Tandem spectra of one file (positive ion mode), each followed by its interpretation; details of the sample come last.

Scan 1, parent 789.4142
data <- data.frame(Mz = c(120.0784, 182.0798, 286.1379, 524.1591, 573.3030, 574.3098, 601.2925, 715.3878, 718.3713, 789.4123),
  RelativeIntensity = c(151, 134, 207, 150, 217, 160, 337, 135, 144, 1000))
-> No confident match or formula. Elutes at 236 s.

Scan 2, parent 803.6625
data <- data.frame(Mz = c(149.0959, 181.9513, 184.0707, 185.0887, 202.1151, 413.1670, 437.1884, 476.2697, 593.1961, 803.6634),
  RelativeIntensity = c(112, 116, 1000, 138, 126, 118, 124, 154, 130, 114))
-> Ion formula probably C45H92N2O7P+. This scan alone may not settle the call. Elutes at 396 s.

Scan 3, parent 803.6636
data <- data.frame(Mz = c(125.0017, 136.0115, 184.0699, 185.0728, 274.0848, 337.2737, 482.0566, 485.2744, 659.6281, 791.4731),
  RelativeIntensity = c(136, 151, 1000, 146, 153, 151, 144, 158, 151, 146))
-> Ion formula probably C45H92N2O7P+. Elutes at 421 s.

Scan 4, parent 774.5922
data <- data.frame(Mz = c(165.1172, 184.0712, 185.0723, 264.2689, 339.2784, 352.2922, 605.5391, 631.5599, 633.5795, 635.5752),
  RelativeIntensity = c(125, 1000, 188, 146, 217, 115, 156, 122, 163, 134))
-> Not annotated. Elutes at 531 s.

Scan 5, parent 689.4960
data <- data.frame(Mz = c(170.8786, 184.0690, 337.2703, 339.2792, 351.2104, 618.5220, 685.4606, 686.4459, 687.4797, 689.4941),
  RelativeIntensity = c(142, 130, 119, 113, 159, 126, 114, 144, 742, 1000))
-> No annotation. Elutes at 585 s.

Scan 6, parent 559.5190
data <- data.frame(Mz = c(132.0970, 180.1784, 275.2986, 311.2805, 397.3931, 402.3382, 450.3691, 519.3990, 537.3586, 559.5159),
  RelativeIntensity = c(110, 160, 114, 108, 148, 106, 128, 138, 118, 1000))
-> Ion formula probably C34H68N2NaO2+. Another ion of the same compound would help confirm this. Elutes at 639 s.

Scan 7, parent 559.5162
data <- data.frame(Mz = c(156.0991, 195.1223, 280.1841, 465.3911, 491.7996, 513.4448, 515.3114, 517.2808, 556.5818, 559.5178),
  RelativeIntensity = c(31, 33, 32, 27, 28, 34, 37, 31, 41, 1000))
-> Ion formula probably C34H68N2NaO2+. Another ion of the same compound would help confirm this. Elutes at 646 s.

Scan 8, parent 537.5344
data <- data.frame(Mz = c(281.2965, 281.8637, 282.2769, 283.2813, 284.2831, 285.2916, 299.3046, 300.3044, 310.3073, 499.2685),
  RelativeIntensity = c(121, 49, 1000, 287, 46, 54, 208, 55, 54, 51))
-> C34H69N2O2+; most likely C34H68N2O2 as [M+H]+. No structure assigned. This scan alone may not settle the call. Elutes at 646 s.
Fragment ions: 281.2965 C18H37N2+; 282.2769 C18H36NO+; 299.3046 C18H39N2O+; 310.3073 C20H40NO+
Chance of each structure for C34H68N2O2 [M+H]+: 24% N-[2-(hexadecanoylamino)ethyl]hexadecanamide, CCCCCCCCCCCCCCCC(=O)NCCNC(=O)CCCCCCCCCCCCCCC; 3% 2-hexyl-N-[2-(2-hexyldecanoylamino)ethyl]decanamide, CCCCCCCCC(CCCCCC)C(=O)NCCNC(=O)C(CCCCCC)CCCCCCCC; 73% other

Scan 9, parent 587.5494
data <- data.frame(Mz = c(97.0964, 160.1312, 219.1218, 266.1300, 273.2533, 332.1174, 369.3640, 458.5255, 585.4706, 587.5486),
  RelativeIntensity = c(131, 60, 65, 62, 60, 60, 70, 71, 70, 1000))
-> Ion formula probably C36H72N2NaO2+. Another ion of the same compound would help confirm this. Elutes at 651 s.

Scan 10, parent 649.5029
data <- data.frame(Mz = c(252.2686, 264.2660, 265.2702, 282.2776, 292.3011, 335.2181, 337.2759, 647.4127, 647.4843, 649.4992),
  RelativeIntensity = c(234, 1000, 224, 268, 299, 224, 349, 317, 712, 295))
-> Unknown. Elutes at 660 s.

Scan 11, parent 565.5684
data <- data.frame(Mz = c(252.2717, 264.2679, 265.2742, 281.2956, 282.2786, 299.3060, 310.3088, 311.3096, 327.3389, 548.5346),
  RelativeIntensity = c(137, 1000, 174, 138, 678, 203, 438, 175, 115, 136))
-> Tentatively N-[2-(hexadecanoylamino)ethyl]octadecanamide, CCCCCCCCCCCCCCCCCC(=O)NCCNC(=O)CCCCCCCCCCCCCCC or a related isomer (C36H72N2O2, [M+H]+). This scan alone may not settle the call. Elutes at 673 s.
Fragment ions: 264.2679 C18H34N+; 281.2956 C18H37N2+; 282.2786 C18H36NO+; 299.3060 C18H39N2O+; 310.3088 C20H40NO+; 548.5346 C36H70NO2+ (NH3 lost)
Chance of each structure for C36H72N2O2 [M+H]+: 59% N-[2-(hexadecanoylamino)ethyl]octadecanamide, CCCCCCCCCCCCCCCCCC(=O)NCCNC(=O)CCCCCCCCCCCCCCC; 41% other

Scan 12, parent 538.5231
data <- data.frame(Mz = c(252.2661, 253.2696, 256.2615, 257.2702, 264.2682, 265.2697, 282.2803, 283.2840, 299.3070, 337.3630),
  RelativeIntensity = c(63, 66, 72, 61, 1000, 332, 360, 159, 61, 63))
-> Likely the lipid Cer 34:1;O2 (C34H67NO3, [M+H]+). Elutes at 754 s.
Fragment ions: 252.2661 C17H34N+; 256.2615 C16H34NO+; 264.2682 C18H34N+; 282.2803 C18H36NO+

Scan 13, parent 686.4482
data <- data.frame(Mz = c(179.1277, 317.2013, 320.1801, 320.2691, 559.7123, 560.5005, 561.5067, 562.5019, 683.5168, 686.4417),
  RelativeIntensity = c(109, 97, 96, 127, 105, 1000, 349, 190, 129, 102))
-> Formula candidates: C35H70KNO7P+ 0.10. Elutes at 761 s.

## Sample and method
Organism listed for the study: Homo sapiens
Acquired on: maXis
Preparation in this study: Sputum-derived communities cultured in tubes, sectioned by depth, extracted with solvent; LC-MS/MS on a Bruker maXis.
Material: sputum culture section
Title: 3D WinCF Tubes
Keywords: cystic fibrosis
